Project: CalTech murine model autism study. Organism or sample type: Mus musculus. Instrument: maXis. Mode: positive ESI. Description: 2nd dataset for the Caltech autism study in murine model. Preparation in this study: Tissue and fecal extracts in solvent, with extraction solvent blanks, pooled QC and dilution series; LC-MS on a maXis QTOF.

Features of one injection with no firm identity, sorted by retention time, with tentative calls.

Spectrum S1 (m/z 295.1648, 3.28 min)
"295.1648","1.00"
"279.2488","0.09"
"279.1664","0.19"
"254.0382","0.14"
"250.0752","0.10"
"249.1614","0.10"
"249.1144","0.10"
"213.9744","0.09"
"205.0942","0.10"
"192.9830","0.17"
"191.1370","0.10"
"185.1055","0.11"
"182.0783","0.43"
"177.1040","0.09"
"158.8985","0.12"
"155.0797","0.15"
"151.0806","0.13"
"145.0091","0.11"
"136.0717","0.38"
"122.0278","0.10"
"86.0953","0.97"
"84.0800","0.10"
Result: Tentatively Ile-Tyr, CCC(C)C(N)C(=O)NC(Cc1ccc(O)cc1)C(=O)O or a related isomer (C15H22N2O4, [M+H]+). Likely class: Carboxylic acids and derivatives. Confidence 0.58.
Ranked candidates for C15H22N2O4 [M+H]+: H-Leu-Tyr-OH, CC(C)CC(N)C(=O)NC(Cc1ccc(O)cc1)C(=O)O, p=14% | Ile-Tyr, CCC(C)C(N)C(=O)NC(Cc1ccc(O)cc1)C(=O)O, p=9% | not listed, p=77%
Annotated peaks: 84.0800 C5H10N+ | 86.0953 C5H12N+ | 155.0797 C7H11N2O2+ | 185.1055 C12H13N2+ | 191.1370 C8H19N2O3+ | 295.1648 precursor

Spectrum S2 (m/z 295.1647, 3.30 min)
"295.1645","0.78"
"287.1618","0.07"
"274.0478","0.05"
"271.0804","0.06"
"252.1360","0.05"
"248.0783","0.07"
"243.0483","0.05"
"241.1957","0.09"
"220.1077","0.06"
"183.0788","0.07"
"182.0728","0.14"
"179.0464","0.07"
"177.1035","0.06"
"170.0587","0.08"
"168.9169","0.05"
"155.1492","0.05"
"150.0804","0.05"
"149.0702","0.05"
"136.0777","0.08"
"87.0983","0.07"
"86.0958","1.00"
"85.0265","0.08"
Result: C15H23N2O4+; most likely C15H22N2O4 as [M+H]+. No structure assigned. Likely class: Carboxylic acids and derivatives. Confidence 0.79.
Annotated peaks: 86.0958 C5H12N+ | 149.0702 C8H9N2O+ | 295.1645 precursor

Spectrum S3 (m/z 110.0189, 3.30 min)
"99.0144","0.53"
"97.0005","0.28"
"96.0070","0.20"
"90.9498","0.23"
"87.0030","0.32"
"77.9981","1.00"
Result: Reads as magnesium adduct ion (MgC2H7O2Na+). A better scan would help confirm this. Confidence 0.80.

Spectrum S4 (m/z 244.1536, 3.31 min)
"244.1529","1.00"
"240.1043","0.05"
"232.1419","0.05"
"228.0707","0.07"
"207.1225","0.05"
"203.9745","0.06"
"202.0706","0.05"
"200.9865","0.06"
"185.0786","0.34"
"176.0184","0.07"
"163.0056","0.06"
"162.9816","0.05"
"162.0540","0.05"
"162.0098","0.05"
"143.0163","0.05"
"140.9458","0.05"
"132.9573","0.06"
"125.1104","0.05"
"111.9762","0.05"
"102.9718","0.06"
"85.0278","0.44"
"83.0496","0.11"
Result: Composition C12H22NO4+; not identified further.

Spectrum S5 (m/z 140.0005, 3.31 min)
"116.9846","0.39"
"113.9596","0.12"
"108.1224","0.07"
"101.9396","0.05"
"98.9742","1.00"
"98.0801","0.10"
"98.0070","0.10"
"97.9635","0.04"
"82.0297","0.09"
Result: Reads as calcium adduct ion (CaC4H6NO2+). Confidence 0.67.

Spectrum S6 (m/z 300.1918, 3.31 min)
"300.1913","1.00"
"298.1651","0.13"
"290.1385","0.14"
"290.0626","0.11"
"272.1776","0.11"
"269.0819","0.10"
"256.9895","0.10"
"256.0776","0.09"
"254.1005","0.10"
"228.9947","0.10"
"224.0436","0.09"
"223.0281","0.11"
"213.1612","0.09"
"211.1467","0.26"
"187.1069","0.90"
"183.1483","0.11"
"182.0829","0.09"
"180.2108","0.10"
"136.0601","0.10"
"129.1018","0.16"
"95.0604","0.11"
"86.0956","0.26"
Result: C14H26N3O4+; most likely C14H25N3O4 as [M+H]+. No structure assigned. Confidence 0.81.
Ranked candidates for C14H25N3O4 [M+H]+: Ile-Pro-Ala, CCC(C)C(N)C(=O)N1CCCC1C(=O)NC(C)C(=O)O, p=38% | Leu-Pro-Ala, CC(C)CC(N)C(=O)N1CCCC1C(=O)NC(C)C(=O)O, p=17% | not listed, p=45%
Annotated peaks: 86.0956 C5H12N+ | 95.0604 C5H7N2+ | 129.1018 C6H13N2O+ | 136.0601 C4H10NO4+ | 183.1483 C10H19N2O+ | 187.1069 C8H15N2O3+ | 300.1913 precursor

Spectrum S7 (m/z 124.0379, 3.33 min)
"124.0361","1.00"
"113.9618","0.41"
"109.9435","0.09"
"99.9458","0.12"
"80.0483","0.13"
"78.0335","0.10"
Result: Reads as inorganic or metal-containing ion. A better scan would help confirm this. Confidence 0.67.

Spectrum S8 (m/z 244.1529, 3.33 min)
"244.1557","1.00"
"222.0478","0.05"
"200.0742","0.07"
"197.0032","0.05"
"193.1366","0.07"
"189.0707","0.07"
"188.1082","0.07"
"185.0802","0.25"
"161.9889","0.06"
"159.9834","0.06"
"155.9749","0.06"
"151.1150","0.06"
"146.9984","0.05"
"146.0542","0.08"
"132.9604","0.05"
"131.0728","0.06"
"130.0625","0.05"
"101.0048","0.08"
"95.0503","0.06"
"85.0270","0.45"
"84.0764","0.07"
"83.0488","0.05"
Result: Tentative formulas, best first: C12H22NO4+ 0.08.

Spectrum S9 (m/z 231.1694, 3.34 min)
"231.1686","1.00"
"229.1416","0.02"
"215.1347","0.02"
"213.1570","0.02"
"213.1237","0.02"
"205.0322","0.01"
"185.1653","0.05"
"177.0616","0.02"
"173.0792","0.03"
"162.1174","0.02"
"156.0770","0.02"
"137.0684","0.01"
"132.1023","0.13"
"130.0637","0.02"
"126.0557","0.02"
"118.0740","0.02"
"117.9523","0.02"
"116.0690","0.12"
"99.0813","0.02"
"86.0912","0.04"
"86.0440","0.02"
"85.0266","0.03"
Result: Composition C11H23N2O3+; not identified further. A better scan would help confirm this.

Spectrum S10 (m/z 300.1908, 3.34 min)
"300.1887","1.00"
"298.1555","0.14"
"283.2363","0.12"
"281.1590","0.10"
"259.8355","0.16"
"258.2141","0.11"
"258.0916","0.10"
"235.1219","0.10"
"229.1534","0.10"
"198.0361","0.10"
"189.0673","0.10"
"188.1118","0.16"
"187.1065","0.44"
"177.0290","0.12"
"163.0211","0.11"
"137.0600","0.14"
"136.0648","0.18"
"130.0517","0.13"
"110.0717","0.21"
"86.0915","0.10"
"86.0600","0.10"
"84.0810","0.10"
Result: Composition C14H26N3O4+; not identified further. A better scan would help confirm this.

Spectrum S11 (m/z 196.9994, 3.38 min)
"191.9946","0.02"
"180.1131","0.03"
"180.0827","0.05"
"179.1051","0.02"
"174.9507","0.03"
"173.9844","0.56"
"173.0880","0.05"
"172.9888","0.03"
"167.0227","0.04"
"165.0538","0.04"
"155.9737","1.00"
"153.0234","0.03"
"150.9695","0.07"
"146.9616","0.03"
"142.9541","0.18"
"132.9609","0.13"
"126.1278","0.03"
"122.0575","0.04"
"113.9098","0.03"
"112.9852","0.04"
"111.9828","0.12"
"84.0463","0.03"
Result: Reads as inorganic or metal-containing ion. Confidence 0.80.

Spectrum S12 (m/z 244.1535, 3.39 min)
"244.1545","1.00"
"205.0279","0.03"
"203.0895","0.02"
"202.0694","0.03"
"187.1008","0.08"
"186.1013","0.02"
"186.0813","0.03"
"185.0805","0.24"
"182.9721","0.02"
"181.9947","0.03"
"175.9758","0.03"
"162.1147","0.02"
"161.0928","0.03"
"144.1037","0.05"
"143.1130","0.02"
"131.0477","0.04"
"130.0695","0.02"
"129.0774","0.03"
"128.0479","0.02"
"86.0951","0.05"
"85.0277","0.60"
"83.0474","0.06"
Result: Losses from the precursor: C3H9N to 185.0805. Fragments with one fitting formula: 86.0951 C5H12N+, 85.0277 C4H5O2+. Tentative formulas, best first: C12H22NO4+ 0.44. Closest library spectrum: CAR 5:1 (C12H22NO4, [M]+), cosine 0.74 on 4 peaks; too weak to name it.

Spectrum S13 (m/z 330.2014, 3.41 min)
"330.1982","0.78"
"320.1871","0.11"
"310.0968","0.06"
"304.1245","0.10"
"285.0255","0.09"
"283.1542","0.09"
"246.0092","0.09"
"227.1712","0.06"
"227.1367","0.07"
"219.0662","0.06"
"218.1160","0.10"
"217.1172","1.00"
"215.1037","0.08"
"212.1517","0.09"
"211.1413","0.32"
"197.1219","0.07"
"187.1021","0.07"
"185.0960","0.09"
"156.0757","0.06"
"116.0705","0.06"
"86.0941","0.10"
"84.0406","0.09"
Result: Tentative composition C15H28N3O5+. A better scan would help confirm this. Confidence 0.73.
Ranked candidates for C15H27N3O5 [M+H]+: Ile-Pro-Thr, CCC(C)C(N)C(=O)N1CCCC1C(=O)NC(C(=O)O)C(C)O, p=24% | Leu-Pro-Thr, CC(C)CC(N)C(=O)N1CCCC1C(=O)NC(C(=O)O)C(C)O, p=8% | not listed, p=68%
Annotated peaks: 116.0705 C5H10NO2+ | 156.0757 C6H10N3O2+ | 211.1413 C11H19N2O2+ | 217.1172 C9H17N2O4+ | 218.1160 C13H16NO2+ | 227.1367 C11H19N2O3+ | 330.1982 precursor

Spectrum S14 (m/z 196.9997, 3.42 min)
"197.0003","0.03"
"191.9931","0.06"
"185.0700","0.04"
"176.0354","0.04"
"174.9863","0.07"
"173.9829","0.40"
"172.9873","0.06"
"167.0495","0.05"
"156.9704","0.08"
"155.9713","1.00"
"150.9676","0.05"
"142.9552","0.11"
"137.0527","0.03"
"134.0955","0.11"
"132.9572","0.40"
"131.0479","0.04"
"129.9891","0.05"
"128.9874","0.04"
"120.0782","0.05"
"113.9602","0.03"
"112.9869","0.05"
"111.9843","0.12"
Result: Reads as inorganic or metal-containing ion. Confidence 0.80.

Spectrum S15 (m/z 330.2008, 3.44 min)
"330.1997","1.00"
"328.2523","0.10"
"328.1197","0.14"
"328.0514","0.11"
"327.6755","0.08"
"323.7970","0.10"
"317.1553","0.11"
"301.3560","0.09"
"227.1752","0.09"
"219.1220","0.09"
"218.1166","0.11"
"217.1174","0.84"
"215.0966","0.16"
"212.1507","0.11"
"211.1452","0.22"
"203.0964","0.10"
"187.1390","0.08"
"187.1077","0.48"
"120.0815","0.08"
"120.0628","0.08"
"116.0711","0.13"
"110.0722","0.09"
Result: Tentative composition C15H28N3O5+. A better scan would help confirm this.
